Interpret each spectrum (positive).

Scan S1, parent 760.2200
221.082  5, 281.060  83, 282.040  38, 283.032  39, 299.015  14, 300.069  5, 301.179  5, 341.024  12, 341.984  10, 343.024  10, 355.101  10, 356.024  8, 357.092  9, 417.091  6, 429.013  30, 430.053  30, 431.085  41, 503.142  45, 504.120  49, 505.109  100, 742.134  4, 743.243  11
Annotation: Likely siloxane background ion. A better scan would help confirm this. (p = 0.93). Retention 1359 s.

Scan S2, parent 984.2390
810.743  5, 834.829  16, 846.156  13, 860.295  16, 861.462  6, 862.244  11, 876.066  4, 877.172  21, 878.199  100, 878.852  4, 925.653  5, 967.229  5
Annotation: Likely siloxane background ion. A better scan would help confirm this. (p = 0.93). Retention 1319 s.

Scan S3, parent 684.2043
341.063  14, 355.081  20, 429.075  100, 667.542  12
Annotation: Likely siloxane background ion. A better scan would help confirm this. (p = 0.93). Retention 1306 s.

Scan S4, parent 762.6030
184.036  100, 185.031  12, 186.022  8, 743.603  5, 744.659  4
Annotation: Best ion formula, uncertain: C42H85NO8P+. Retention 1316 s.

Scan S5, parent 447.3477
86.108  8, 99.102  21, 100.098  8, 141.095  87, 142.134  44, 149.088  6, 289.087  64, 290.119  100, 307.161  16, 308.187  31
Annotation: Best ion formula, uncertain: C28H47O4+. Much of the strong signal is not assigned to this ion. Retention 1414 s.

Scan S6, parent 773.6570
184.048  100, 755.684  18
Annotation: Best ion formula, uncertain: C44H90N2O6P+. A better scan would help confirm this. Retention 1357 s.

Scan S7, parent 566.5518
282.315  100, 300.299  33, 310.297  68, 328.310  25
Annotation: The ion is C36H72NO3+. A better scan would help confirm this. Retention 1398 s.

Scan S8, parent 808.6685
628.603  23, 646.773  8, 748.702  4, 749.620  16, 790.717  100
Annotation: Best ion formula, uncertain: C48H90NO8+. Much of the strong signal is not assigned to this ion. Retention 1346 s.

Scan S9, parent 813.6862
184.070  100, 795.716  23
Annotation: Best ion formula, uncertain: C47H94N2O6P+. Retention 1401 s.

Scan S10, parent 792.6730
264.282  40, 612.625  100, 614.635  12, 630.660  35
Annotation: Best ion formula, uncertain: C48H90NO7+. Retention 1405 s.

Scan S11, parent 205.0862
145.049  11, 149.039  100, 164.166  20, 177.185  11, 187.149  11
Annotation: Best ion formula, uncertain: C12H13O3+. Retention 1415 s.

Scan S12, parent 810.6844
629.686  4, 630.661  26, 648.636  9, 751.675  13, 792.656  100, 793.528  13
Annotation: Best ion formula, uncertain: C48H92NO8+. A better scan would help confirm this. Much of the strong signal is not assigned to this ion. Retention 1403 s.

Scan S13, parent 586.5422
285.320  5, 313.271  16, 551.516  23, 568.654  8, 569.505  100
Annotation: Best ion formula, uncertain: C35H72NO5+. Retention 1390 s.

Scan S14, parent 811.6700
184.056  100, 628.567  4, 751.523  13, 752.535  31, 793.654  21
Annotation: Best ion formula, uncertain: C47H92N2O6P+. A better scan would help confirm this. Much of the strong signal is not assigned to this ion. Retention 1321 s.

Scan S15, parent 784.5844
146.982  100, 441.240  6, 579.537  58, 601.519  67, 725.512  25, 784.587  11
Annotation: Best ion formula, uncertain: C42H84NNaO8P+. Likely class: Glycerophospholipids. (p = 0.63). Retention 1309 s.
Peaks: 146.982 = C2H5NaO4P+; 441.240 = C21H39NaO6P+; 579.537 = C37H71O4+; 725.512 = C39H75NaO8P+; 784.587 = C42H84NNaO8P+ precursor

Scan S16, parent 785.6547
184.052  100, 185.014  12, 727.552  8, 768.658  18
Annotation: Probably SM 40:2;O2, C45H89N2O6P, as [M+H]+. A better scan would help confirm this. (p = 0.88). Retention 1314 s.
Peaks: 184.052 = C12H8O2+•

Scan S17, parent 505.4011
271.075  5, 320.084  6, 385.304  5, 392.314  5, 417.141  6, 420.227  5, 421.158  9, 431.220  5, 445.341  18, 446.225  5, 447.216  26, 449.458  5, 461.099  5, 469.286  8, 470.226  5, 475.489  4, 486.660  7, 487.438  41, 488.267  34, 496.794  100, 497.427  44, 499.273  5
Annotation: Best ion formula, uncertain: C30H53N2O4+. A better scan would help confirm this. Much of the strong signal is not assigned to this ion. Retention 1302 s.

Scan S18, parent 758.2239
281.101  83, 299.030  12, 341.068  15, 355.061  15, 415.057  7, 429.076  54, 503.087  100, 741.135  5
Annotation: Likely siloxane background ion. A better scan would help confirm this. (p = 0.93). Retention 1359 s.

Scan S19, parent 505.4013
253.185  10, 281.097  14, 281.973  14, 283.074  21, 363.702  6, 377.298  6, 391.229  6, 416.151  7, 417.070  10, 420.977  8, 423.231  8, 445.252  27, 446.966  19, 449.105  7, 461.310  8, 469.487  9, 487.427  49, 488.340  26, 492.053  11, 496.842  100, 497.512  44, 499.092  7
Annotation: Best ion formula, uncertain: C30H53N2O4+. A better scan would help confirm this. Retention 1345 s.

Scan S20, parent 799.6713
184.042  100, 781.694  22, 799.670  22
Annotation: The ion is C46H92N2O6P+. A better scan would help confirm this. Retention 1354 s.

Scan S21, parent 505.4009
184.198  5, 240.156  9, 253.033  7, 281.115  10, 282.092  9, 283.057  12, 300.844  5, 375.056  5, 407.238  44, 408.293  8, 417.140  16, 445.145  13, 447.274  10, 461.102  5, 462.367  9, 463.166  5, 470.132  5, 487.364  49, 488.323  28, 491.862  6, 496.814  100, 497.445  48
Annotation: Best ion formula, uncertain: C30H53N2O4+. A better scan would help confirm this. Retention 1372 s.

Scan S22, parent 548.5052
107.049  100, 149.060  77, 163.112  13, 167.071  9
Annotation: [M+NH4]+ of C35H62O3; probably Irganox 1076, CCCCCCCCCCCCCCCCCCOC(=O)CCc1cc(C(C)(C)C)c(O)c(C(C)(C)C)c1 or a near isomer. (p = 0.81). Retention 1393 s.
Structure candidates for C35H62O3 [M+NH4]+, most likely first: Irganox 1076, CCCCCCCCCCCCCCCCCCOC(=O)CCc1cc(C(C)(C)C)c(O)c(C(C)(C)C)c1 (81%); something else (19%)
Peaks: 107.049 = C7H7O+; 149.060 = C9H9O2+; 163.112 = C11H15O+; 167.071 = C9H11O3+

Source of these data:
Instrument: LTQ Velos ETD
This injection: method: lipidomics LC-MS/MS positive mode; run type: pooled QC
Dataset: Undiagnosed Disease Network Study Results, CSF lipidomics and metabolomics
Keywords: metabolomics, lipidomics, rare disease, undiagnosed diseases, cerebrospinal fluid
